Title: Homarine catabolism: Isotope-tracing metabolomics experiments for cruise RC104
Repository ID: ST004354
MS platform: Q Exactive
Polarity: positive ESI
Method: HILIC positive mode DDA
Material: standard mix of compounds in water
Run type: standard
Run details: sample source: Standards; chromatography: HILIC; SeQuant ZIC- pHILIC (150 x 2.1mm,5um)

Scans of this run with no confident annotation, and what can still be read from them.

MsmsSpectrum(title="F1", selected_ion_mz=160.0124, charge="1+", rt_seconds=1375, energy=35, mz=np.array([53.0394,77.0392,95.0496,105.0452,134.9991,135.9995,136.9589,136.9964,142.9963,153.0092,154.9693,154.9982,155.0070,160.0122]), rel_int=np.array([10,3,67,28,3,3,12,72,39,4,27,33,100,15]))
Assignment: No annotation.

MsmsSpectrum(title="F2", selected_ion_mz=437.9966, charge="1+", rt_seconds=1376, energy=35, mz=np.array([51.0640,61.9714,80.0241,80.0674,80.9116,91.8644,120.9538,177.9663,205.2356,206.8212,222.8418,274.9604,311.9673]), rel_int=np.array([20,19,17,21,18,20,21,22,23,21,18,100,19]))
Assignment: Likely inorganic or metal-containing ion.

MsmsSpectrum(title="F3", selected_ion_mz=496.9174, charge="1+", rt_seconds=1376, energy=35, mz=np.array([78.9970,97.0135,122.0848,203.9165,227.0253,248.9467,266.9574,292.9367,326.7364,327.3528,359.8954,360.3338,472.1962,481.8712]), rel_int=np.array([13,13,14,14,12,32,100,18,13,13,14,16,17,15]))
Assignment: Likely inorganic or metal-containing ion. A better scan would help confirm this.

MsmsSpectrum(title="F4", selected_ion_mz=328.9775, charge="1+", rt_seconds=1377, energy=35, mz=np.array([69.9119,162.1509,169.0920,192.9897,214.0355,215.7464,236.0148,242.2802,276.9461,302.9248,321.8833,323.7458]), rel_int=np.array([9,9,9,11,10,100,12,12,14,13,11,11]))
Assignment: Likely inorganic or metal-containing ion. A better scan would help confirm this.

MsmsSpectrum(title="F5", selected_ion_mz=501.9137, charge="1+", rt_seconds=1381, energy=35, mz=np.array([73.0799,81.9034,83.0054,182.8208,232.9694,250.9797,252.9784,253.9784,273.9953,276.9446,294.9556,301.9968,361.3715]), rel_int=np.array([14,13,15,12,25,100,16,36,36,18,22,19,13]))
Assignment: Likely inorganic or metal-containing ion.

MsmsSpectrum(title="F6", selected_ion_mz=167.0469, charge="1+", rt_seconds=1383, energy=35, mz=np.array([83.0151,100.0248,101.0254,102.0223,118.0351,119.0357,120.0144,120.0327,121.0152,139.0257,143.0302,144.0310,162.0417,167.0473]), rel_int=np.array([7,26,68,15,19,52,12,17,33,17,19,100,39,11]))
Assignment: Not annotated.

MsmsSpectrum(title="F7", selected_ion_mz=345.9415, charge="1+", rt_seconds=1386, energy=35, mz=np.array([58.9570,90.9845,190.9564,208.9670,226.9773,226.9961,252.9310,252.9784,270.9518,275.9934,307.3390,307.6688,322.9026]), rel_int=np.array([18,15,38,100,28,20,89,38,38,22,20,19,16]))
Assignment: Likely inorganic or metal-containing ion.

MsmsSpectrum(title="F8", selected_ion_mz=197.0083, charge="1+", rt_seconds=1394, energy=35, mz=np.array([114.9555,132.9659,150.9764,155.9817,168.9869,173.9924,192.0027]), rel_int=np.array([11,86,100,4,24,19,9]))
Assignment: Likely inorganic or metal-containing ion.

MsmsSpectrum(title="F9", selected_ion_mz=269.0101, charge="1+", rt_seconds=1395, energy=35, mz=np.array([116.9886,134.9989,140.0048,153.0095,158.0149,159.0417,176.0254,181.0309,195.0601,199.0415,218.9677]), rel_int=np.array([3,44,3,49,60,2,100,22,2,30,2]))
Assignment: Likely metal adduct ion.

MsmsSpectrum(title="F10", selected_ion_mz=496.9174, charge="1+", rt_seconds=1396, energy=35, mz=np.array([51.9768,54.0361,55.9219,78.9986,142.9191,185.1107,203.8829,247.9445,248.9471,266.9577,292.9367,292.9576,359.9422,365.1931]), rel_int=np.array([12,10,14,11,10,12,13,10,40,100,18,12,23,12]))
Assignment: Likely inorganic or metal-containing ion.

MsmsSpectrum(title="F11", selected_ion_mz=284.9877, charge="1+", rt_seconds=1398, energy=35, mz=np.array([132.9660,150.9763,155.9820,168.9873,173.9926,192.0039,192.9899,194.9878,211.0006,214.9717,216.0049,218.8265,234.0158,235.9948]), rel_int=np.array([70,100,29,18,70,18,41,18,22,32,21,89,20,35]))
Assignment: Likely inorganic or metal-containing ion. A better scan would help confirm this.

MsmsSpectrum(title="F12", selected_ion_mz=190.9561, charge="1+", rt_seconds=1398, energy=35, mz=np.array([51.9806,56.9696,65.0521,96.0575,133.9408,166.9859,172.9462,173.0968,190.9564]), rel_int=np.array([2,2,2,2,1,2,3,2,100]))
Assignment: Likely inorganic or metal-containing ion.

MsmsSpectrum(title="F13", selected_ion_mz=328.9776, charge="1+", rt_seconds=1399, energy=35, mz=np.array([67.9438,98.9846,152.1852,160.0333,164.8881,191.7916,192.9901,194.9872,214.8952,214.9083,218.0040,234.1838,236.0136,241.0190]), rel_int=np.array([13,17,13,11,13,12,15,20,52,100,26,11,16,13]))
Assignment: Likely inorganic or metal-containing ion. A better scan would help confirm this.

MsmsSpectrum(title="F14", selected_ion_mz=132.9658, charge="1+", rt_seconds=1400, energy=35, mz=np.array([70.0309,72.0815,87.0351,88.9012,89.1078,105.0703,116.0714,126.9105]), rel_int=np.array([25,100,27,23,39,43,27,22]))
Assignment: No confident match or formula.

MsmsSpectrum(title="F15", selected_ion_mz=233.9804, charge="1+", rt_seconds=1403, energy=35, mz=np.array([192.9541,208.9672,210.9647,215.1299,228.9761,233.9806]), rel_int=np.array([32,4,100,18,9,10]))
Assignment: Likely inorganic or metal-containing ion.

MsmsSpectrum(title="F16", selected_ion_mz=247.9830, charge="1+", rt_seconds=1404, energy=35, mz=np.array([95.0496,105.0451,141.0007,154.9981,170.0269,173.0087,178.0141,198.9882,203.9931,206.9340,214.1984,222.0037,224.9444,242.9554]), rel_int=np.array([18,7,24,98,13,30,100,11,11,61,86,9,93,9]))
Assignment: Neutral losses: CO2 to 203.9931. Low-mass fragments fit 173.0087 C6H5O6+.

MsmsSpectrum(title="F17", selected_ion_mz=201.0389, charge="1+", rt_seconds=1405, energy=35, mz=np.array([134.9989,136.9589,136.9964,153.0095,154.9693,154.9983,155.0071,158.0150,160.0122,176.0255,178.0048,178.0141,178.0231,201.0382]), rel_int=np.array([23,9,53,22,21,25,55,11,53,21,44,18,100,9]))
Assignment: Neutral losses: C2H6O to 154.9983.

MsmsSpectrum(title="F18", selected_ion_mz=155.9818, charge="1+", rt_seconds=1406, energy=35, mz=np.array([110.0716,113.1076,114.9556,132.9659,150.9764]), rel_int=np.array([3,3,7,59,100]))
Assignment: Likely inorganic or metal-containing ion.

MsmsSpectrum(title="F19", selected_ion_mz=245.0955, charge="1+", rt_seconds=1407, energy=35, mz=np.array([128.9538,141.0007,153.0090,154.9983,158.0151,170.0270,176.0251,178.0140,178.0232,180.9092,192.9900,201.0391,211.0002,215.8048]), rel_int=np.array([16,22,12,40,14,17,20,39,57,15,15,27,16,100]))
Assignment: Ion formula C10H17N2O3S+; adduct and structure open. This ion alone may not settle the call. Some main peaks are unassigned, so the spectrum may be mixed.

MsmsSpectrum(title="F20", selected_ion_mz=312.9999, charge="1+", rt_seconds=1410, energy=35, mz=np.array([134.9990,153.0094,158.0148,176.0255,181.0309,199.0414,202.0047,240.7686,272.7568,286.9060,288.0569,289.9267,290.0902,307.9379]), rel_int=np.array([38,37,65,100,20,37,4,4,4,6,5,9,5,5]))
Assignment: Likely inorganic or metal-containing ion. A better scan would help confirm this.

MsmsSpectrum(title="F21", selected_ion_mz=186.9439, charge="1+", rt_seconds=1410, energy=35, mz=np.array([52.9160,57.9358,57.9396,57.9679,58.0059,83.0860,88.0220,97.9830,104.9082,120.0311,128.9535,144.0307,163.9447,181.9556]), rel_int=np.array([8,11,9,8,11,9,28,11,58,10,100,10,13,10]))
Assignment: Likely inorganic or metal-containing ion.

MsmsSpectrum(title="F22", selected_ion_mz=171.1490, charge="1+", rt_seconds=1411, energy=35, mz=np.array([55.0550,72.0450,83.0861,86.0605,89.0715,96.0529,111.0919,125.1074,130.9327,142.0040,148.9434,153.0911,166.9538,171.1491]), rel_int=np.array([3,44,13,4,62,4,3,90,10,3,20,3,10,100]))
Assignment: Likely formula C9H18N2O ([M+H]+, ion C9H19N2O+). A better scan would help confirm this.
Peak formulas, by exact mass: 72.0450 C3H6NO+ (loss of C6H13N); 83.0861 C6H11+ (loss of C3H8N2O); 86.0605 C4H8NO+ (loss of C5H11N); 89.0715 C3H9N2O+ (loss of C6H10); 125.1074 C7H13N2+ (loss of C2H6O); 171.1491 C9H19N2O+ (precursor)
Possible structures for C9H18N2O [M+H]+ (probability): 0.14 3-Cyclohexyl-1,1-dimethylurea, CN(C)C(=O)NC1CCCCC1; 0.86 other

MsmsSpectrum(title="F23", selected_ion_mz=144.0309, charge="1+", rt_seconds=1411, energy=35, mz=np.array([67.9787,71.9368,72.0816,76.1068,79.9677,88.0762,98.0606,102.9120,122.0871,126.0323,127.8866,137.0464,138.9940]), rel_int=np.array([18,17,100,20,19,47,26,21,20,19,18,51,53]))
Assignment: Unassigned. The spectrum may be mixed.

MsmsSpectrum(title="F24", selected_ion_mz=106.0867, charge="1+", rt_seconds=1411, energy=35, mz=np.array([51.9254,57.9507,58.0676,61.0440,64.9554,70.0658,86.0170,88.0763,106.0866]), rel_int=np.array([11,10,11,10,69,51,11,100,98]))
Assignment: Neutral losses: H2O to 88.0763, 2 H2O to 70.0658. Low-mass fragments fit 88.0763 C4H10NO+.

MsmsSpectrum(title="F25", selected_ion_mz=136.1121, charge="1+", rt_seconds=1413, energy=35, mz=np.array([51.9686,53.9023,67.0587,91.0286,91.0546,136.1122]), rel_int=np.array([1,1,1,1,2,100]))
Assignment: Ion formula C9H14N+; adduct and structure open.

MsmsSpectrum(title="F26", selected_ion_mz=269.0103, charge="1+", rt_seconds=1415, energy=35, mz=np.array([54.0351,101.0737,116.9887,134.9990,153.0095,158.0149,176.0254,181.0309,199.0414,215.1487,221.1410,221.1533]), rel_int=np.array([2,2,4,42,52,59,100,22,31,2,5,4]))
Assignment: Likely metal adduct ion.

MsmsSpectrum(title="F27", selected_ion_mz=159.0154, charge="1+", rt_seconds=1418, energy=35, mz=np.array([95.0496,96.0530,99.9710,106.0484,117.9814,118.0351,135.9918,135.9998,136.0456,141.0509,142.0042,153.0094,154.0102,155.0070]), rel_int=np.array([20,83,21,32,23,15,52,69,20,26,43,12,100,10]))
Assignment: Not annotated. The spectrum may be mixed.

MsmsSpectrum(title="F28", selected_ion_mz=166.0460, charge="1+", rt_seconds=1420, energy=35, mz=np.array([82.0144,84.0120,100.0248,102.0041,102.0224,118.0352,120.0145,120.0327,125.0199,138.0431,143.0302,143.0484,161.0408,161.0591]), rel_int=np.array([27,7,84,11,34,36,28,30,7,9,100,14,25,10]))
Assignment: Likely magnesium adduct ion: MgC5H8N3O2+.

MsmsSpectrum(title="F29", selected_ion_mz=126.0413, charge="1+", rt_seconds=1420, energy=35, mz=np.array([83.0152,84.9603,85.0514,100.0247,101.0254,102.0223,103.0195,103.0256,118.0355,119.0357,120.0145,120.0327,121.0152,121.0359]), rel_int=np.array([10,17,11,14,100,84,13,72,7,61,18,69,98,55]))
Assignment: Unassigned.
